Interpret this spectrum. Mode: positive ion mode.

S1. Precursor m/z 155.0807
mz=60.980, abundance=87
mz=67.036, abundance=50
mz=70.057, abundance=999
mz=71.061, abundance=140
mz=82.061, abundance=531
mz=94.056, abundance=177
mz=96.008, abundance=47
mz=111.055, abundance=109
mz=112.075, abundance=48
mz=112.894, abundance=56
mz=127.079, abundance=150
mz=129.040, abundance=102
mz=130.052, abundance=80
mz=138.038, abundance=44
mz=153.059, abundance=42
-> Ion formula C7H11N2O2+; adduct and structure open. Much of the strong signal is not assigned to this ion. Retention 27 s.

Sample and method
Species: Antarctic bacteria
MS platform: Agilent QTOF
Treatment: sodium nitroprusside (SNP)
Title: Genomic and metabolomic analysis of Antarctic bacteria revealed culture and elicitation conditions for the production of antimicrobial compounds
Tags: Metabolome, Antarctic, Bacteria
